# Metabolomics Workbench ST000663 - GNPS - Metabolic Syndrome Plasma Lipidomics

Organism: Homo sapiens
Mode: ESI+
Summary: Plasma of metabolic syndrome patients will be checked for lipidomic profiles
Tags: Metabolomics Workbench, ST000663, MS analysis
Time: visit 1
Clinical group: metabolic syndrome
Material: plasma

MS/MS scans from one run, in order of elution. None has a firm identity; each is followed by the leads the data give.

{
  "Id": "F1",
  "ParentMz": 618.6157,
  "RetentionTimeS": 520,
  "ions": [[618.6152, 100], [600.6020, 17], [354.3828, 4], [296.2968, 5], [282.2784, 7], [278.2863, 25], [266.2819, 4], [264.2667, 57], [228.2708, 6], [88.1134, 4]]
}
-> The ion is C41H80NO2+. A better scan would help confirm this.

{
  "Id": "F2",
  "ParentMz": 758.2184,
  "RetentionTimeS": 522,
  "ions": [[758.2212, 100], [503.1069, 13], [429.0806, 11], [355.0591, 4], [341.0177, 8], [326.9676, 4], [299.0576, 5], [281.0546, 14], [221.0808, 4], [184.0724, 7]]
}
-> Likely siloxane background ion. Estimated probability 0.95.

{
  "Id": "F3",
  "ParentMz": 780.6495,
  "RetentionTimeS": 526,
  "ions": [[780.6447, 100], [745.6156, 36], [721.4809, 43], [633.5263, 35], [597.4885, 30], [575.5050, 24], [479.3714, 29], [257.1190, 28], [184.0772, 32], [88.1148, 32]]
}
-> Losses from the precursor: H2O + NH3 to 745.6156.

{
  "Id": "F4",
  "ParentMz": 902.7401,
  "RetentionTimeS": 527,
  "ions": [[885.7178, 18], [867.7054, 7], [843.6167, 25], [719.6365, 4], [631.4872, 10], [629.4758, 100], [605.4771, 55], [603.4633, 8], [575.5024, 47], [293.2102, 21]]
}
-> Tentative composition C55H100NO8+.
Annotated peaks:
- 885.7178 C55H97O8+ (loss of NH3)
- 867.7054 C55H95O7+ (loss of H2O + NH3)
- 629.4758 C39H65O6+
- 605.4771 C37H65O6+
- 603.4633 C37H63O6+
- 575.5024 C37H67O4+
- 293.2102 C18H29O3+

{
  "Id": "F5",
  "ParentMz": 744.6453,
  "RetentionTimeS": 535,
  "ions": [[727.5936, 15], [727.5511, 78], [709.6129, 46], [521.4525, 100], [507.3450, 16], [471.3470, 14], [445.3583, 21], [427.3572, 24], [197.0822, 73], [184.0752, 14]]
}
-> Losses from the precursor: H2O + NH3 to 709.6129.

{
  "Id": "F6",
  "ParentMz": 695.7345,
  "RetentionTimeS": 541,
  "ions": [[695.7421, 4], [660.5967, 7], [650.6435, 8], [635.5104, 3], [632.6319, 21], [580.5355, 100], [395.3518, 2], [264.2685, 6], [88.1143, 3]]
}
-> Likely inorganic or metal-containing ion. Estimated probability 0.80.

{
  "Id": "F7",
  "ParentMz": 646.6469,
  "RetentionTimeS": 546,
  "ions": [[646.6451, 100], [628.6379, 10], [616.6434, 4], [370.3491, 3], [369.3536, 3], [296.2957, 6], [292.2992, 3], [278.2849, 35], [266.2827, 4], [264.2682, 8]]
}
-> Tentative formulas, best first: C43H84NO2+ 0.97. Under C43H84NO2+: fragment formulas: 628.6379 C43H82NO+, 616.6434 C42H82NO+, 296.2957 C19H38NO+, 292.2992 C20H38N+, 278.2849 C19H36N+, 264.2682 C18H34N+. Losses from the precursor: H2O to 628.6379.

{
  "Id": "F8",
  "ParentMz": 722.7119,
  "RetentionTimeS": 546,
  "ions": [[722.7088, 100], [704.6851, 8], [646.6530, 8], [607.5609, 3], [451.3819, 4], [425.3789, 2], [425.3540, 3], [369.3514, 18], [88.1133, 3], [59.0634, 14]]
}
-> Low-mass fragments fit 88.1133 C5H14N+.

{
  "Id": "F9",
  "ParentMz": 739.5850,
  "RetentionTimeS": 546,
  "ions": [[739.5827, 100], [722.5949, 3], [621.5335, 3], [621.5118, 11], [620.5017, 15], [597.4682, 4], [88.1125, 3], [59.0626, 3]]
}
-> Tentative composition C45H80NaO6+.

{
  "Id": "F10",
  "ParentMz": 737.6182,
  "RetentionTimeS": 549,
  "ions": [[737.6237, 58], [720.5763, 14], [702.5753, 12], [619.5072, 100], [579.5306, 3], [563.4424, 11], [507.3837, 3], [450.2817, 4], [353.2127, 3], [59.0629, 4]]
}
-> Tentative composition C47H81N2O4+. This ion alone may not settle the call. Estimated probability 0.56.
Annotated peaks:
- 737.6237 precursor
- 619.5072 C42H67O3+

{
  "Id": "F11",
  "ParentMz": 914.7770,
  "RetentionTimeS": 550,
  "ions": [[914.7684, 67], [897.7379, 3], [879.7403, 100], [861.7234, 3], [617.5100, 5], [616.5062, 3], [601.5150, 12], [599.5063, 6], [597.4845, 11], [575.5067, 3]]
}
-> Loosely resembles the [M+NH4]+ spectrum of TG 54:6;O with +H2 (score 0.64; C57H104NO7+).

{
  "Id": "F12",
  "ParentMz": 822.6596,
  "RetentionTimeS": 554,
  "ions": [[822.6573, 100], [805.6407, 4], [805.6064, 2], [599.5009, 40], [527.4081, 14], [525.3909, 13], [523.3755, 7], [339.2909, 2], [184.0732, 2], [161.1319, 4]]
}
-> C52H88NO6+; most likely C52H84O6 as [M+NH4]+. No structure assigned. Class: Glycerolipids. Estimated probability 0.87.
Annotated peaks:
- 822.6573 precursor
- 805.6407 C52H85O6+ (loss of NH3)
- 599.5009 C39H67O4+
- 527.4081 C34H55O4+
- 339.2909 C21H39O3+
- 161.1319 C12H17+

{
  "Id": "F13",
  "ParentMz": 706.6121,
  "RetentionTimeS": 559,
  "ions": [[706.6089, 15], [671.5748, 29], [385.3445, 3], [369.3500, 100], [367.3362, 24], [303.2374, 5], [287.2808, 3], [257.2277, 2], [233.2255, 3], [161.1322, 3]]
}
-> Tentative composition C47H80NO3+. This ion alone may not settle the call.

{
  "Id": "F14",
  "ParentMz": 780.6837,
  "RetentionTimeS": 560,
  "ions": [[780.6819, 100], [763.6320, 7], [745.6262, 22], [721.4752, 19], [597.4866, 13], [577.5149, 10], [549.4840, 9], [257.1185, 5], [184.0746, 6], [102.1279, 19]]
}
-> Low-mass fragments fit 102.1279 C6H16N+.

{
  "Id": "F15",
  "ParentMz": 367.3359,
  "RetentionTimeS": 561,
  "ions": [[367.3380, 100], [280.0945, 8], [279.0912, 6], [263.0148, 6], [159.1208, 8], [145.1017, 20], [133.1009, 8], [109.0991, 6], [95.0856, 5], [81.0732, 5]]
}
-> The ion is C27H43+.

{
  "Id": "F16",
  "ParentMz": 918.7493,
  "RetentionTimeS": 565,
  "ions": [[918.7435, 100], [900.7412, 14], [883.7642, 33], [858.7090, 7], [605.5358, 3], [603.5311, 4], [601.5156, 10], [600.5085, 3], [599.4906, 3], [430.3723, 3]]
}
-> Losses from the precursor: H2O to 900.7412.

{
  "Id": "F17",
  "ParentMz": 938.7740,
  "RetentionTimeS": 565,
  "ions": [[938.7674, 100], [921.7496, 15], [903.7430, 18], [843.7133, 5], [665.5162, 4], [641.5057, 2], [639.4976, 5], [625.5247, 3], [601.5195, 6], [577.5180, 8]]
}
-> Losses from the precursor: NH3 to 921.7496, H2O + NH3 to 903.7430.

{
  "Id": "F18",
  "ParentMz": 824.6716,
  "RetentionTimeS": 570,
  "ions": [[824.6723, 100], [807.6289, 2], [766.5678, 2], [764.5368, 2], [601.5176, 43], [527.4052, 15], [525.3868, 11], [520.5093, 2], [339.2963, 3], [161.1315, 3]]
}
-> Tentative composition C52H90NO6+.
Annotated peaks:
- 824.6723 precursor
- 601.5176 C39H69O4+
- 520.5093 C34H66NO2+

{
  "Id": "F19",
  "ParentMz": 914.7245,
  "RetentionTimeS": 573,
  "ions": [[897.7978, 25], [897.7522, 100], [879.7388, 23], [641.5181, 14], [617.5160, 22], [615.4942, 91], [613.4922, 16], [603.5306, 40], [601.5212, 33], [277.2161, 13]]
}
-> Tentative composition C59H96NO6+. A better scan would help confirm this.

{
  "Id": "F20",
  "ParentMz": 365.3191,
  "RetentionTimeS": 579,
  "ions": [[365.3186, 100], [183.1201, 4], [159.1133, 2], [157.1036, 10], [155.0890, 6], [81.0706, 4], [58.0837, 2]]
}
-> Tentative composition C27H41+.

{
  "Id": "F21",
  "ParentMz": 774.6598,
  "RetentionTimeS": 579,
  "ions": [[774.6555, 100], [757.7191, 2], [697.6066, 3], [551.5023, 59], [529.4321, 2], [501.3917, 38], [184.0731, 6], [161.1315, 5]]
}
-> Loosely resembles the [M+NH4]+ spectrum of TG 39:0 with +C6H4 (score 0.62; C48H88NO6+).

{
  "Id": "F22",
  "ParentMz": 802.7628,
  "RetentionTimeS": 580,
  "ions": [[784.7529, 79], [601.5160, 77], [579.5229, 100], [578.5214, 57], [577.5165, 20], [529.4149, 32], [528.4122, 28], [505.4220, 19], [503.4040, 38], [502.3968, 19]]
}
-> Tentative composition C52H100NO4+. A better scan would help confirm this.

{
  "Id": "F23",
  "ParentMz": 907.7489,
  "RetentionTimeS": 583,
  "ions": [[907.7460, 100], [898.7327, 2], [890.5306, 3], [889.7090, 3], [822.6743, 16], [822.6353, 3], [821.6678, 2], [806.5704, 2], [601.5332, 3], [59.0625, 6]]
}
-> Tentative composition C57H99N2O6+. This ion alone may not settle the call.

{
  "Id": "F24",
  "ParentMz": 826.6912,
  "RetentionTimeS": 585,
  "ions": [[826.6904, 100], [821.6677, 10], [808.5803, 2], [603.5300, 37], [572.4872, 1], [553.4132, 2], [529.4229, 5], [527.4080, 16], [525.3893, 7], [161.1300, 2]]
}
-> Tentative composition C52H92NO6+. A better scan would help confirm this.

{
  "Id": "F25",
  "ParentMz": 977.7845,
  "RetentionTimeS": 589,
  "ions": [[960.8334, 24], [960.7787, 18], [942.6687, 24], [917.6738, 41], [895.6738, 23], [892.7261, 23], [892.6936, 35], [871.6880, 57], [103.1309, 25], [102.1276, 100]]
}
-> Low-mass fragments fit 102.1276 C6H16N+.

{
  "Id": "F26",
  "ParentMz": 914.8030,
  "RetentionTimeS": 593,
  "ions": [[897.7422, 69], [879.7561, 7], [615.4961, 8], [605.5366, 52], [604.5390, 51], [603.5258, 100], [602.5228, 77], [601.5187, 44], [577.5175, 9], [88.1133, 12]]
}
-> Tentative composition C58H106NO6+. What was isolated is the M+2 isotope of that ion. Estimated probability 0.83.

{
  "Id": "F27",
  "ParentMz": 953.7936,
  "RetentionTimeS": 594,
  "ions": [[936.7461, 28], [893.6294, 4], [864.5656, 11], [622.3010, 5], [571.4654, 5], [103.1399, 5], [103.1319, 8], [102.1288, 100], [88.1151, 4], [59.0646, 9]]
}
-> Tentative composition C59H105N2O7+. This ion alone may not settle the call. Estimated probability 0.78.
Annotated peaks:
- 102.1288 C6H16N+

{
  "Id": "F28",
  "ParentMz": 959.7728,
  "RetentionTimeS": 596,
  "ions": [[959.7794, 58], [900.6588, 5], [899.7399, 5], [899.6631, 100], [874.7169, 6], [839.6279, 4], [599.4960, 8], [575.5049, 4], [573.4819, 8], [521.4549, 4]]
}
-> Tentative composition C61H103N2O6+. This ion alone may not settle the call.

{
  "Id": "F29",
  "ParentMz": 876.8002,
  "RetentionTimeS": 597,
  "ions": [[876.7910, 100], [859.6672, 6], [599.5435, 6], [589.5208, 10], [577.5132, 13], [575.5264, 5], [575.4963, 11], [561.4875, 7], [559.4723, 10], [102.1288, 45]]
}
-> Tentative composition C55H106NO6+. Class: Glycerolipids. A better scan would help confirm this. Estimated probability 0.78.
Annotated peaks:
- 589.5208 C38H69O4+
- 575.5264 C34H71O6+
- 561.4875 C36H65O4+

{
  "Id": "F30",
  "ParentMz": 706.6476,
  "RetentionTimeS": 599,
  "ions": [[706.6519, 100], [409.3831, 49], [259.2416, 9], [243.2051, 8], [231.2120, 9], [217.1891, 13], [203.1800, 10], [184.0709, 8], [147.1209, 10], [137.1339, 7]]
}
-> No confident match or formula.

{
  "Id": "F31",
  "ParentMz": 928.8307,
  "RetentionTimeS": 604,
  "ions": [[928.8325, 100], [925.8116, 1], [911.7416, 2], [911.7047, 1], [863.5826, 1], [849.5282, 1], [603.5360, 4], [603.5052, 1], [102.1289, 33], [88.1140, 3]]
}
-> Tentative composition C59H110NO6+. Class: Glycerolipids. A better scan would help confirm this. Estimated probability 0.86.
Annotated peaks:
- 928.8325 precursor
- 603.5360 C39H71O4+

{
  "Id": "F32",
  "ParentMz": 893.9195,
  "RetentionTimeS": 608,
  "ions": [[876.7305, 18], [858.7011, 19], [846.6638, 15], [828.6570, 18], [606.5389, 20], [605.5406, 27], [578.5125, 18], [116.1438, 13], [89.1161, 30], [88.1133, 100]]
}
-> Low-mass fragments fit 116.1438 C7H18N+, 88.1133 C5H14N+.

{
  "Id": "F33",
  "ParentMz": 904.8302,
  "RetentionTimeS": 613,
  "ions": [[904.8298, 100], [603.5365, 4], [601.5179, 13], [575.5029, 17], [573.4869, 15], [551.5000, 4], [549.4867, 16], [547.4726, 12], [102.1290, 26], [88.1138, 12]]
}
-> Tentative composition C57H110NO6+. Class: Glycerolipids. Estimated probability 0.88.
Annotated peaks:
- 904.8298 precursor
- 603.5365 C39H71O4+
- 575.5029 C37H67O4+
- 549.4867 C35H65O4+
- 547.4726 C35H63O4+

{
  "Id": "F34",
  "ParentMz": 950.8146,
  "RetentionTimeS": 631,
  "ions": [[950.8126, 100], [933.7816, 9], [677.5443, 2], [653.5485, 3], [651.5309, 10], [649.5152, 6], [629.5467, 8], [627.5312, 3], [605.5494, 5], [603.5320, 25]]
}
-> The ion is C61H108NO6+. A better scan would help confirm this.
